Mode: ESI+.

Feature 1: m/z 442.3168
314.928|0.04
299.149|0.14 (C15H23O6+)
291.232|0.06 (C19H31O2+)
247.205|0.05 (C17H27O+)
221.117|0.05 (C13H17O3+)
165.091|0.12 (C10H13O2+)
149.096|0.04 (C10H13O+)
147.080|0.03
145.102|0.04 (C11H13+)
135.080|0.04 (C9H11O+)
133.101|0.05 (C10H13+)
125.096|0.04 (C8H13O+)
121.101|0.04
121.065|0.12 (C8H9O+)
117.055|1.00 (C5H9O3+)
109.101|0.09 (C8H13+)
107.086|0.07 (C8H11+)
105.070|0.03
95.085|0.06 (C7H11+)
93.070|0.06 (C7H9+)
89.060|0.04
87.044|0.06 (C4H7O2+)
85.101|0.10 (C6H13+)
81.070|0.05 (C6H9+)
Assignment: Tentatively CCCCCCCCCc1ccc(OCCOCCOCCOCC(=O)OC)cc1 or a related isomer (C24H40O6, [M+NH4]+). Confidence 0.51. Elutes at 653 s.
Possible structures for C24H40O6 [M+NH4]+ (probability): CCCCCCCCCc1ccc(OCCOCCOCCOCC(=O)OC)cc1 (0.17) | not listed (0.83)

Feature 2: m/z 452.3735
434.363|0.20 (C27H48NO3+ loss of H2O)
371.295|0.07 (C25H39O2+ loss of C2H11NO2)
314.935|0.08
314.904|0.07
239.149|0.45
196.133|0.09 (C11H18NO2+)
195.123|0.85
178.123|0.59 (C11H16NO+)
177.112|0.12
161.133|0.08 (C12H17+)
161.097|0.12 (C11H13O+)
160.112|0.14 (C11H14N+)
159.117|0.07 (C12H15+)
155.106|0.08 (C9H15O2+)
151.097|0.09 (C6H15O4+)
149.096|0.08 (C10H13O+)
149.023|0.07 (C8H5O3+)
143.107|1.00 (C8H15O2+)
133.101|0.12 (C10H13+)
133.086|0.57
127.112|0.11 (C8H15O+)
125.096|0.36 (C8H13O+)
119.086|0.12 (C9H11+)
109.101|0.43 (C8H13+)
107.085|0.22 (C8H11+)
105.070|0.07 (C8H9+)
97.101|0.10 (C7H13+)
97.065|0.08 (C6H9O+)
95.086|0.08 (C7H11+)
94.065|0.06
89.060|0.88
85.101|0.08 (C6H13+)
83.086|0.08 (C6H11+)
83.049|0.06 (C5H7O+)
82.065|0.19
81.070|0.10 (C6H9+)
Assignment: Best ion formula, uncertain: C27H50NO4+. Confidence 0.82. Elutes at 654 s.

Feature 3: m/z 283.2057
283.206|1.00 (C20H27O+ (precursor))
265.196|0.22 (C20H25+ loss of H2O)
227.145|0.08
203.143|0.12 (C14H19O+ loss of C6H8)
189.127|0.09 (C13H17O+ loss of C7H10)
183.117|0.09 (C14H15+)
173.133|0.07 (C13H17+)
161.096|0.07 (C11H13O+)
157.102|0.06 (C12H13+)
145.101|0.08 (C11H13+)
133.102|0.07 (C10H13+)
133.086|0.15
123.117|0.06 (C9H15+)
107.085|0.07 (C8H11+)
95.086|0.12 (C7H11+)
89.065|0.05
89.060|0.27
81.070|0.08 (C6H9+)
Assignment: Best ion formula, uncertain: C20H27O+. Confidence 0.74. Elutes at 655 s.
Possible structures (probability): C=C1CC2C3CC=C4C=C(C)CCC4C3CCC2(C)C1=O as [M+H]+ (0.17) | C=C1CCC2C3CC4CC5(CCC(=O)C=C45)C3CCC12C as [M+H]+ (0.04) | Norvinisterone, C=CC1(O)CCC2C3CCC4=CC(=O)CCC4C3CCC21C as [M+H-H2O]+ (0.04) | not listed (0.75)

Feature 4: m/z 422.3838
422.386|0.04 (C23H52NO5+ (precursor))
309.243|0.04
294.243|0.03
277.217|0.07
255.232|0.22
195.123|1.00 (C8H19O5+)
177.112|0.06
151.097|0.04 (C6H15O4+)
149.024|0.05
133.086|0.27
127.112|0.11 (C8H15O+)
109.101|0.07 (C8H13+)
107.070|0.04
89.060|0.39
87.044|0.04
Assignment: Tentatively 2-[2-[2-(2-pentadecoxyethoxy)ethoxy]ethoxy]ethanol, CCCCCCCCCCCCCCCOCCOCCOCCOCCO or a related isomer (C23H48O5, [M+NH4]+). Confidence 0.53. Elutes at 655 s.
Possible structures for C23H48O5 [M+NH4]+ (probability): 2-[2-[2-(2-pentadecoxyethoxy)ethoxy]ethoxy]ethanol, CCCCCCCCCCCCCCCOCCOCCOCCOCCO (0.53) | CC(C)CCCC(C)CCCC(C)CCOCCOCCOCCOCCO (0.05) | not listed (0.42)

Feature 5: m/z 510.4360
510.436|0.07 (C27H60NO7+ (precursor))
471.928|0.06
314.940|0.10
304.139|0.07
290.289|0.06
283.176|0.54 (C12H27O7+)
255.232|1.00 (C16H31O2+)
177.112|0.13
134.002|0.06
133.086|0.47
113.060|0.36 (C6H9O2+)
109.101|0.08 (C8H13+)
107.086|0.05 (C8H11+)
105.070|0.08 (C8H9+)
89.060|0.51
80.967|0.05
Assignment: C27H60NO7+; most likely C27H56O7 as [M+NH4]+. No structure assigned. Confidence 0.88. Elutes at 656 s.
Possible structures for C27H56O7 [M+NH4]+ (probability): CCCCCCCCCCCCCCCOCCOCCOCCOCCOCCOCCO (0.51) | not listed (0.49)

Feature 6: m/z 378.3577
255.232|0.18
196.127|0.07
195.123|0.11
151.097|1.00 (C6H15O4+)
134.089|0.05
133.086|0.25
129.070|0.04
107.070|0.05 (C4H11O3+)
90.063|0.07
89.060|0.73
87.044|0.09 (C4H7O2+)
Assignment: Tentatively 2-[2-(2-pentadecoxyethoxy)ethoxy]ethanol, CCCCCCCCCCCCCCCOCCOCCOCCO or a related isomer (C21H44O4, [M+NH4]+). Class: Organooxygen compounds. Confidence 0.52. Elutes at 656 s.
Possible structures for C21H44O4 [M+NH4]+ (probability): 2-[2-(2-pentadecoxyethoxy)ethoxy]ethanol, CCCCCCCCCCCCCCCOCCOCCOCCO (0.52) | not listed (0.48)

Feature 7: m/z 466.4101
466.410|0.10 (C25H56NO6+ (precursor))
424.996|0.07
255.233|0.29 (C16H31O2+)
239.149|1.00 (C10H23O6+)
177.127|0.04 (C12H17O+)
177.112|0.10
175.112|0.04 (C12H15O+)
159.118|0.06
154.957|0.04
143.107|0.09 (C8H15O2+)
137.097|0.05 (C9H13O+)
135.117|0.05 (C10H15+)
133.086|0.53
125.096|0.06 (C8H13O+)
123.117|0.05 (C9H15+)
121.102|0.06 (C9H13+)
120.096|0.04
119.085|0.06 (C9H11+)
109.101|0.08 (C8H13+)
107.085|0.10 (C8H11+)
105.070|0.05 (C8H9+)
103.080|0.04
97.065|0.04 (C6H9O+)
95.086|0.06 (C7H11+)
89.060|0.53
87.044|0.05 (C4H7O2+)
81.070|0.09 (C6H9+)
Assignment: C25H56NO6+; most likely C25H52O6 as [M+NH4]+. No structure assigned. Confidence 0.85. Elutes at 657 s.
Possible structures for C25H52O6 [M+NH4]+ (probability): CCCCCCCCCCCCCCCOCCOCCOCCOCCOCCO (0.22) | CCCCCCCCCCCCCC(C)OCCOCCOCCOCCOCCO (in silico) (0.04) | not listed (0.74)

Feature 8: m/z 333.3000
151.097|0.63 (C6H15O4+)
133.086|0.15
107.070|0.06 (C4H11O3+)
89.060|1.00
85.101|0.04 (C6H13+)
Assignment: Tentatively 2-[2-(2-tridecoxyethoxy)ethoxy]ethanol, CCCCCCCCCCCCCOCCOCCOCCO or a related isomer (C19H40O4, [M+H]+). Class: Organooxygen compounds. Confidence 0.69. Elutes at 657 s.
Possible structures for C19H40O4 [M+H]+ (probability): 2-[2-(2-tridecoxyethoxy)ethoxy]ethanol, CCCCCCCCCCCCCOCCOCCOCCO (0.69) | not listed (0.31)

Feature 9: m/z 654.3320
637.306|0.86 (C33H51O8P2+ loss of NH3)
581.244|1.00 (C29H43O8P2+ loss of C4H11N)
525.181|0.51 (C25H35O8P2+)
483.980|0.04
469.117|0.14 (C21H27O8P2+)
393.085|0.19
337.024|0.39 (C11H15O8P2+)
314.980|0.04
314.950|0.05
239.047|0.08 (C11H12O4P+)
147.117|0.20 (C11H15+)
133.101|0.04 (C10H13+)
83.049|0.08 (C5H7O+)
Assignment: [M+NH4]+ of C33H50O8P2; best candidate, uncertain: CC(C)(C)c1ccc(OP2(=O)OCC3(CO2)COP(=O)(Oc2ccc(C(C)(C)C)cc2C(C)(C)C)OC3)c(C(C)(C)C)c1. Class: Organic phosphoric acids and derivatives. Confidence 0.66. Elutes at 657 s.
Possible structures for C33H50O8P2 [M+NH4]+ (probability): CC(C)(C)c1ccc(OP2(=O)OCC3(CO2)COP(=O)(Oc2ccc(C(C)(C)C)cc2C(C)(C)C)OC3)c(C(C)(C)C)c1 (0.66) | not listed (0.34)

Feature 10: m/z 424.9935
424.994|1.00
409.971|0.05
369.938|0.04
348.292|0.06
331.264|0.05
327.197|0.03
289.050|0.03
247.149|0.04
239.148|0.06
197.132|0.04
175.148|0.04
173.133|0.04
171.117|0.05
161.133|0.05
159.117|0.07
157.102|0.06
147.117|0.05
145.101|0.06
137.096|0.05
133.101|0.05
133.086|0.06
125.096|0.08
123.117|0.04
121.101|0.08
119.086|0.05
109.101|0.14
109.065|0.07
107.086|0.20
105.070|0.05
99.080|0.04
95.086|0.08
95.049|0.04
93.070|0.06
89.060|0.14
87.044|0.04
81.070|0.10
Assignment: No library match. Formula: undetermined. Fragments with one fitting formula: 171.117 C13H15+, 161.133 C12H17+, 159.117 C12H15+, 147.117 C11H15+, 137.096 C9H13O+, 133.101 C10H13+, 133.086 C6H13O3+, 125.096 C8H13O+, 123.117 C9H15+, 121.101 C9H13+, 119.086 C9H11+, 109.101 C8H13+, 109.065 C7H9O+, 107.086 C8H11+, 105.070 C8H9+, 99.080 C6H11O+, 95.086 C7H11+, 95.049 C6H7O+, 93.070 C7H9+, 89.060 C4H9O2+, 87.044 C4H7O2+, 81.070 C6H9+. Often a marker: 133.086 (polyethylene glycol unit), 89.060 (polyethylene glycol unit); isomers are possible. Elutes at 660 s.

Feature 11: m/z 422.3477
309.241|0.05
277.216|0.09
209.102|0.64 (C8H17O6+)
195.122|0.04 (C8H19O5+)
191.091|0.32 (C8H15O5+)
163.097|1.00 (C7H15O4+)
149.024|0.06
133.086|0.04
131.070|0.04 (C6H11O3+)
127.112|0.10 (C8H15O+)
119.086|0.04
117.055|0.07 (C5H9O3+)
109.101|0.05 (C8H13+)
107.085|0.04
107.070|0.05 (C4H11O3+)
103.075|0.16 (C5H11O2+)
103.039|0.39 (C4H7O3+)
95.086|0.03
89.060|0.18
87.044|0.51 (C4H7O2+)
85.101|0.03
81.070|0.04 (C6H9+)
77.060|0.10 (C3H9O2+)
Assignment: C22H48NO6+; most likely C22H44O6 as [M+NH4]+. No structure assigned. This scan alone may not settle the call. Confidence 0.78. Elutes at 660 s.
Possible structures for C22H44O6 [M+NH4]+ (probability): 2-[2-[2-(2-dodecoxyethoxy)ethoxy]ethoxy]ethyl acetate, CCCCCCCCCCCCOCCOCCOCCOCCOC(C)=O (0.19) | methyl 3-[2-[2-(2-dodecoxyethoxy)ethoxy]ethoxy]propanoate, CCCCCCCCCCCCOCCOCCOCCOCCC(=O)OC (0.11) | not listed (0.70)

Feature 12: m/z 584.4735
371.228|0.19 (C16H35O9+)
177.112|0.13 (C8H17O4+)
133.086|0.65 (C6H13O3+)
89.060|1.00 (C4H9O2+)
87.044|0.05 (C4H7O2+)
Assignment: Tentatively CCCCCCCCCCCCCCOCCOCCOCCOCCOCCOCCOCCOCCO or a related isomer (C30H62O9, [M+NH4]+). Class: Organooxygen compounds. Confidence 0.60. Elutes at 665 s.
Possible structures for C30H62O9 [M+NH4]+ (probability): CCCCCCCCCCCCCCOCCOCCOCCOCCOCCOCCOCCOCCO (0.60) | not listed (0.40)

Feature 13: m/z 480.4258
480.424|0.15 (C26H58NO6+ (precursor))
311.030|0.04
239.149|1.00 (C10H23O6+)
195.123|0.30 (C8H19O5+)
193.880|0.03
177.112|0.10
151.097|0.07 (C6H15O4+)
133.086|0.59
121.100|0.03
109.102|0.06 (C8H13+)
107.086|0.04
89.060|0.54
87.044|0.03
Assignment: Tentatively 2-[2-[2-[2-(2-hexadecoxyethoxy)ethoxy]ethoxy]ethoxy]ethanol, CCCCCCCCCCCCCCCCOCCOCCOCCOCCOCCO or a related isomer (C26H54O6, [M+NH4]+). Class: Organooxygen compounds. Confidence 0.55. Elutes at 667 s.
Possible structures for C26H54O6 [M+NH4]+ (probability): 2-[2-[2-[2-(2-hexadecoxyethoxy)ethoxy]ethoxy]ethoxy]ethanol, CCCCCCCCCCCCCCCCOCCOCCOCCOCCOCCO (0.55) | CCCCCCCCCCCCCCC(C)OCCOCCOCCOCCOCCO (in silico) (0.04) | not listed (0.41)

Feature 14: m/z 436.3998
195.123|1.00 (C8H19O5+)
177.113|0.04
151.097|0.05 (C6H15O4+)
149.024|0.06
133.086|0.26
125.096|0.03
109.101|0.04 (C8H13+)
107.086|0.03
89.060|0.34
Assignment: Tentatively 2-[2-[2-(2-hexadecoxyethoxy)ethoxy]ethoxy]ethanol, CCCCCCCCCCCCCCCCOCCOCCOCCOCCO or a related isomer (C24H50O5, [M+NH4]+). Class: Organooxygen compounds. Confidence 0.51. Elutes at 668 s.
Possible structures for C24H50O5 [M+NH4]+ (probability): 2-[2-[2-(2-hexadecoxyethoxy)ethoxy]ethoxy]ethanol, CCCCCCCCCCCCCCCCOCCOCCOCCOCCO (0.51) | not listed (0.49)

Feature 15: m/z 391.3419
289.216|0.03
195.123|0.28 (C8H19O5+)
177.112|0.03
167.034|0.07
151.097|0.05 (C6H15O4+)
149.024|1.00
133.086|0.22
109.101|0.05 (C8H13+)
107.085|0.05 (C8H11+)
107.071|0.05 (C4H11O3+)
89.060|0.54
81.070|0.03
Assignment: The ion is C22H47O5+. Confidence 1.00. Elutes at 668 s.

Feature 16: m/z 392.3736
392.372|0.03 (C22H50NO4+ (precursor))
314.981|0.04
314.949|0.04
196.126|0.05
195.123|0.10
151.097|1.00 (C6H15O4+)
150.027|0.15
149.023|0.29
133.086|0.20
109.101|0.05 (C8H13+)
107.071|0.04
90.063|0.04
89.060|0.69
87.044|0.04 (C4H7O2+)
81.070|0.04
Assignment: [M+NH4]+ of C22H46O4; probably 2-[2-(2-hexadecoxyethoxy)ethoxy]ethanol, CCCCCCCCCCCCCCCCOCCOCCOCCO or a near isomer. Confidence 0.71. Elutes at 668 s.
Possible structures for C22H46O4 [M+NH4]+ (probability): 2-[2-(2-hexadecoxyethoxy)ethoxy]ethanol, CCCCCCCCCCCCCCCCOCCOCCOCCO (0.71) | not listed (0.29)

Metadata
Source given for the study: Ocean Environmental Samples
Mass spectrometer: Q Exactive
Run details: method: Q Exactive
Project: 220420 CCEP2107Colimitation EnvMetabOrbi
